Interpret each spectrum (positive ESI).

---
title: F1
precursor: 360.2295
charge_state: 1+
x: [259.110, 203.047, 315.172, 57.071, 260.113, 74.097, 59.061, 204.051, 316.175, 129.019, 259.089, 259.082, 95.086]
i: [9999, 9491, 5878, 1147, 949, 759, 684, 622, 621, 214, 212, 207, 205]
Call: Neutral losses: C2H7N to 315.172. Small ions: 74.097 C4H12N+, 59.061 C2H7N2+, 57.071 C4H9+. Ranked ion formulas (unconfirmed): C18H35NO4P+ (68% of fragment height). tR 179 s.

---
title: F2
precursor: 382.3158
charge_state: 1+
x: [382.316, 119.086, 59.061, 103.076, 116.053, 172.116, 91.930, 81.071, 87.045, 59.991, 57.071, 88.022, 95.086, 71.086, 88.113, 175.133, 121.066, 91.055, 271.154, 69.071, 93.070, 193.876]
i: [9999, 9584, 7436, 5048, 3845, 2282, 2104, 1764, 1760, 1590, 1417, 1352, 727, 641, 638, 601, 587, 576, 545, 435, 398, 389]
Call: Small ions: 119.086 C9H11+, 95.086 C7H11+, 91.055 C7H7+, 88.113 C5H14N+, 87.045 C4H7O2+, 81.071 C6H9+, 71.086 C5H11+, 59.061 C2H7N2+, 57.071 C4H9+. tR 192 s.

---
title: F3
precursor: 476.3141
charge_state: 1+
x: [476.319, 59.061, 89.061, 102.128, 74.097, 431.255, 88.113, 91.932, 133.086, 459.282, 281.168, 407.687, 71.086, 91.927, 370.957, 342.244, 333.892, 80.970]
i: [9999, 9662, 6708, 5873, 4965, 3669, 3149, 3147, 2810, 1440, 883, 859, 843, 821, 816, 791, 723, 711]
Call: Small ions: 102.128 C6H16N+, 89.061 C4H9O2+, 88.113 C5H14N+, 74.097 C4H12N+, 71.086 C5H11+, 59.061 C2H7N2+. Often a marker: 89.061 (polyethylene glycol unit); isomers are possible. tR 227 s.

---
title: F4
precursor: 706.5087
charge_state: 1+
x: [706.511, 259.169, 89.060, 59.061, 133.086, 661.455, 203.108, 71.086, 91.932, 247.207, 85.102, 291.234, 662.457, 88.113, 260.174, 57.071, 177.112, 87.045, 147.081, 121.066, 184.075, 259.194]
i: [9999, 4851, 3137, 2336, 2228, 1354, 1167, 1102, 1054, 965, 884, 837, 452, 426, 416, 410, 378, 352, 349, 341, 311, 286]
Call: Neutral losses: C2H7N to 661.455. Small ions: 89.060 C4H9O2+, 88.113 C5H14N+, 87.045 C4H7O2+, 85.102 C6H13+, 71.086 C5H11+, 59.061 C2H7N2+, 57.071 C4H9+. Often a marker: 89.060 (polyethylene glycol unit); isomers are possible. tR 189 s.

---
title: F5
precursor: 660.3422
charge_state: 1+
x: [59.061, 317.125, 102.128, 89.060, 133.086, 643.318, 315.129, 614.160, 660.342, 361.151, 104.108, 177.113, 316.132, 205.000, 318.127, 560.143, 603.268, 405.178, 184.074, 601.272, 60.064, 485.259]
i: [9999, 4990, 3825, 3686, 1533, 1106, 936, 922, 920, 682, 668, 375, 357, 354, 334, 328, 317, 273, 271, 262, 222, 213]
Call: Neutral losses: NH3 to 643.318. Small ions: 104.108 C5H14NO+, 102.128 C6H16N+, 89.060 C4H9O2+, 59.061 C2H7N2+. Often a marker: 89.060 (polyethylene glycol unit); isomers are possible. Ranked ion formulas (unconfirmed): C33H50N5O7S+ (88% of fragment height). tR 241 s.

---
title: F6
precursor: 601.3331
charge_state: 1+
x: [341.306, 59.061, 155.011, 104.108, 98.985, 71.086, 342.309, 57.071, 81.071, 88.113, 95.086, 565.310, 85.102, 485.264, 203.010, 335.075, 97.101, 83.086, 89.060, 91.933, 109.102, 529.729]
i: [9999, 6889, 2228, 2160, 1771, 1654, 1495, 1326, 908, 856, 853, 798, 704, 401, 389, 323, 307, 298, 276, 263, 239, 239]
annotation: ["C21H41O3+", null, "C3H8O5P+", null, "H4O4P+", "C5H11+", null, "C4H9+", "C6H9+", null, "C7H11+", null, "C6H13+", null, null, null, null, null, null, null, null, null]
Call: Tentatively the lipid LPI 18:0 (C27H53O12P, [M+H]+). tR 242 s.

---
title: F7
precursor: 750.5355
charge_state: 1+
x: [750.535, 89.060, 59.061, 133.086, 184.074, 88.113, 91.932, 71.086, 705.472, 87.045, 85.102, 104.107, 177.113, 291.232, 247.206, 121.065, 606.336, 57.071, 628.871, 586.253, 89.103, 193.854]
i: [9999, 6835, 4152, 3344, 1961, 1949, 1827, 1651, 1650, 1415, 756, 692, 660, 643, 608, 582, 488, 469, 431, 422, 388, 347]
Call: Small ions: 104.107 C5H14NO+, 89.060 C4H9O2+, 88.113 C5H14N+, 87.045 C4H7O2+, 85.102 C6H13+, 71.086 C5H11+, 59.061 C2H7N2+, 57.071 C4H9+. Often a marker: 89.060 (polyethylene glycol unit); isomers are possible. tR 187 s.

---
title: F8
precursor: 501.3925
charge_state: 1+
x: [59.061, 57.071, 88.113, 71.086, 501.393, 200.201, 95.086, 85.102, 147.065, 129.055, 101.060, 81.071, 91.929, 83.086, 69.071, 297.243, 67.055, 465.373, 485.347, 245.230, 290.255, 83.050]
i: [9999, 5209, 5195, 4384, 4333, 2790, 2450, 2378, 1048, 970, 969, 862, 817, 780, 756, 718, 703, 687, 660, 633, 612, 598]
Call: Ion formula C32H53O4+; adduct and structure open. A better scan would help confirm this. tR 268 s.

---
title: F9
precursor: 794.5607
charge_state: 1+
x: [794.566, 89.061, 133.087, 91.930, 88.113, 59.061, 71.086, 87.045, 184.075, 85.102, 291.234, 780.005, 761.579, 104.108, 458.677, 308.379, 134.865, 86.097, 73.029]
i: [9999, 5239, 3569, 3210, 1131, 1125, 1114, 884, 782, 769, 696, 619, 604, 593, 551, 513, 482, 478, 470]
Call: Small ions: 104.108 C5H14NO+, 89.061 C4H9O2+, 88.113 C5H14N+, 87.045 C4H7O2+, 86.097 C5H12N+, 85.102 C6H13+, 73.029 C3H5O2+, 71.086 C5H11+, 59.061 C2H7N2+. Often a marker: 89.061 (polyethylene glycol unit); isomers are possible. tR 184 s.

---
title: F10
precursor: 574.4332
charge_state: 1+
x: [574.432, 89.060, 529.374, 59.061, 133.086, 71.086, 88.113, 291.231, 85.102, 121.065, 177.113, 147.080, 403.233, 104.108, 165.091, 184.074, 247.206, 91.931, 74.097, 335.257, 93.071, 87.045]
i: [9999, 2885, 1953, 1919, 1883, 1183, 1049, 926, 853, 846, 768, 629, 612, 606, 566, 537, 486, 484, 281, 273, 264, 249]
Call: Small ions: 104.108 C5H14NO+, 93.071 C7H9+, 89.060 C4H9O2+, 88.113 C5H14N+, 87.045 C4H7O2+, 85.102 C6H13+, 74.097 C4H12N+, 71.086 C5H11+, 59.061 C2H7N2+. Often a marker: 104.108 (choline), 89.060 (polyethylene glycol unit); isomers are possible. tR 198 s.

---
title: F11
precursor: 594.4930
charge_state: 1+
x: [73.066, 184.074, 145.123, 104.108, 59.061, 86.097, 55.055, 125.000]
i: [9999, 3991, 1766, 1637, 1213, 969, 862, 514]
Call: Small ions: 104.108 C5H14NO+, 86.097 C5H12N+, 73.066 C4H9O+, 59.061 C2H7N2+, 55.055 C4H7+. Often a marker: 104.108 (choline); isomers are possible. tR 250 s.

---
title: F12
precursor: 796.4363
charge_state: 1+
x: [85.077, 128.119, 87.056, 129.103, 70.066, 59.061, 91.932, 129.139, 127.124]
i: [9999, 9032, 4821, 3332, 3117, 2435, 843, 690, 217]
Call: Small ions: 129.139 C7H17N2+, 87.056 C3H7N2O+, 85.077 C4H9N2+, 70.066 C4H8N+, 59.061 C2H7N2+. Often a marker: 70.066 (proline immonium); isomers are possible. tR 262 s.

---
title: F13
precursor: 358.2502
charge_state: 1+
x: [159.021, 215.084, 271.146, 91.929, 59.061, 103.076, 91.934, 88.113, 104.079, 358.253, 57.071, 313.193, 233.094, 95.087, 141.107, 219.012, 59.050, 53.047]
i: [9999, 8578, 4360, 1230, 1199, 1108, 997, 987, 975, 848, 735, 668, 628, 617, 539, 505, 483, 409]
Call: Small ions: 95.087 C7H11+, 88.113 C5H14N+, 59.061 C2H7N2+, 57.071 C4H9+. Ranked ion formulas (unconfirmed): C19H37NO3P+ (65% of fragment height); C21H32N3O2+ (71% of fragment height). tR 217 s.

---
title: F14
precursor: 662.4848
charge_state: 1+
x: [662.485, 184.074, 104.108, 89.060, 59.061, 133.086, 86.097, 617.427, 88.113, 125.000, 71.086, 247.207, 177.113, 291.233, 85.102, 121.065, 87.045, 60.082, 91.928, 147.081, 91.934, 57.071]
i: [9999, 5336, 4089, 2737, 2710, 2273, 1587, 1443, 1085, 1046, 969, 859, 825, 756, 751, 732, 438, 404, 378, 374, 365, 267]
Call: Small ions: 104.108 C5H14NO+, 89.060 C4H9O2+, 88.113 C5H14N+, 87.045 C4H7O2+, 86.097 C5H12N+, 85.102 C6H13+, 71.086 C5H11+, 60.082 C3H10N+, 59.061 C2H7N2+, 57.071 C4H9+. Often a marker: 104.108 (choline), 89.060 (polyethylene glycol unit); isomers are possible. tR 192 s.

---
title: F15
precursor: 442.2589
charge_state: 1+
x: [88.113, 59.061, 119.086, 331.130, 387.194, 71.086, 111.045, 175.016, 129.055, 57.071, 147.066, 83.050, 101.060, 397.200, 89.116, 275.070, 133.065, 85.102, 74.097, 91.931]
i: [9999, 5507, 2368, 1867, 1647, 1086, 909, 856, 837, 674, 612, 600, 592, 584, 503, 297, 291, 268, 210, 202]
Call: Small ions: 119.086 C9H11+, 88.113 C5H14N+, 71.086 C5H11+, 59.061 C2H7N2+, 57.071 C4H9+. tR 179 s.

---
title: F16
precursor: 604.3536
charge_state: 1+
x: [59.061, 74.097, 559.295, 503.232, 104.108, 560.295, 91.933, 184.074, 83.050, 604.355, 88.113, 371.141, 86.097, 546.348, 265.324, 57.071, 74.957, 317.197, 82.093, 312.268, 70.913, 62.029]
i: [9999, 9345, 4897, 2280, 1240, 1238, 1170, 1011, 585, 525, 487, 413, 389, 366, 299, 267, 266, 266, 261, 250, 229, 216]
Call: Small ions: 104.108 C5H14NO+, 74.097 C4H12N+, 59.061 C2H7N2+. tR 238 s.

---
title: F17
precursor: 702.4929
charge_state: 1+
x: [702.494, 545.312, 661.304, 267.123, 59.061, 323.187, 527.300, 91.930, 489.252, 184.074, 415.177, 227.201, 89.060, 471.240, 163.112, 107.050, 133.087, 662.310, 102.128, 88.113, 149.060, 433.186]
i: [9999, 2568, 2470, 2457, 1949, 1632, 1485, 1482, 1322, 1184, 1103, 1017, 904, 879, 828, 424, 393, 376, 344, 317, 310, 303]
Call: Small ions: 102.128 C6H16N+, 89.060 C4H9O2+, 88.113 C5H14N+, 59.061 C2H7N2+. Often a marker: 89.060 (polyethylene glycol unit); isomers are possible. tR 257 s.

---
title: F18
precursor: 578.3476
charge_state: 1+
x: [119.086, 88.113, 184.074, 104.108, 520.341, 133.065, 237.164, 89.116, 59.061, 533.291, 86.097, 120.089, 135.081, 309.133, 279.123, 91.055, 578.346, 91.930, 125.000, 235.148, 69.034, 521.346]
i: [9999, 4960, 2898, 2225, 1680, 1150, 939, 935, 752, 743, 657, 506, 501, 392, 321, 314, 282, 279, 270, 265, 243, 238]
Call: Small ions: 119.086 C9H11+, 104.108 C5H14NO+, 88.113 C5H14N+, 86.097 C5H12N+, 59.061 C2H7N2+. Often a marker: 104.108 (choline); isomers are possible. tR 202 s.

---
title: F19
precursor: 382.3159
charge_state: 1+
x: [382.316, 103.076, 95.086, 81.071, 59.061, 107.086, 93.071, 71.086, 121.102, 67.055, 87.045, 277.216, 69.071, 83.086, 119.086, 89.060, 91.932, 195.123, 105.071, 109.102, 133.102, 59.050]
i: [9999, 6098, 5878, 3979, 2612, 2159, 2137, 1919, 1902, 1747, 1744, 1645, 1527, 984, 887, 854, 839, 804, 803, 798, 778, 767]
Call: Small ions: 133.102 C10H13+, 121.102 C9H13+, 119.086 C9H11+, 109.102 C8H13+, 107.086 C8H11+, 105.071 C8H9+, 95.086 C7H11+, 93.071 C7H9+, 89.060 C4H9O2+, 87.045 C4H7O2+, 83.086 C6H11+, 81.071 C6H9+, 71.086 C5H11+, 69.071 C5H9+, 67.055 C5H7+, 59.061 C2H7N2+, 59.050 C3H7O+. tR 240 s.

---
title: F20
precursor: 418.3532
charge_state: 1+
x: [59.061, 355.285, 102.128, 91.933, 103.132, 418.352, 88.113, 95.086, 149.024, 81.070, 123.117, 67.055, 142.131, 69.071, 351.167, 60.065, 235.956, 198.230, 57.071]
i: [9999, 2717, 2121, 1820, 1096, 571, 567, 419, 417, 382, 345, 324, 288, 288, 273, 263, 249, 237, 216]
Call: Small ions: 102.128 C6H16N+, 88.113 C5H14N+, 59.061 C2H7N2+. tR 176 s.

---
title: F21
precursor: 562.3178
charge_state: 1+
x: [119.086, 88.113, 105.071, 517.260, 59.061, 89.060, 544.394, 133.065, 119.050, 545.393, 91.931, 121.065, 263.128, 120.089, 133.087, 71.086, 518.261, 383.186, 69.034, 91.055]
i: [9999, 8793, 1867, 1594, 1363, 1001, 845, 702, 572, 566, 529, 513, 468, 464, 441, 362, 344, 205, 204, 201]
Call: Small ions: 119.086 C9H11+, 105.071 C8H9+, 89.060 C4H9O2+, 88.113 C5H14N+, 59.061 C2H7N2+. tR 214 s.

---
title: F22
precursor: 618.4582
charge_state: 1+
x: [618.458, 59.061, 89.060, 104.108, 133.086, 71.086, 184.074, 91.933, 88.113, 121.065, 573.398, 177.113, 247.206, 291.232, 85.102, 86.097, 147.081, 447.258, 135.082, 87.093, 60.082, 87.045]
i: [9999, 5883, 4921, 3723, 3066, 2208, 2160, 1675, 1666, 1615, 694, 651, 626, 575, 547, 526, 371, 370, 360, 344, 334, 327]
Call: Small ions: 104.108 C5H14NO+, 89.060 C4H9O2+, 88.113 C5H14N+, 87.093 C4H11N2+, 87.045 C4H7O2+, 86.097 C5H12N+, 85.102 C6H13+, 71.086 C5H11+, 60.082 C3H10N+, 59.061 C2H7N2+. Often a marker: 104.108 (choline), 89.060 (polyethylene glycol unit); isomers are possible. tR 194 s.

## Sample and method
Sample origin: Homo sapiens
Mass spectrometer: Q-Exactive
Preparation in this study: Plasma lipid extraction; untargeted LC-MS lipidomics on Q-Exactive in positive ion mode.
Method: positive mode LC-MS, Q-Exactive
Material: plasma
Clinical group: early-stage lung cancer
Title: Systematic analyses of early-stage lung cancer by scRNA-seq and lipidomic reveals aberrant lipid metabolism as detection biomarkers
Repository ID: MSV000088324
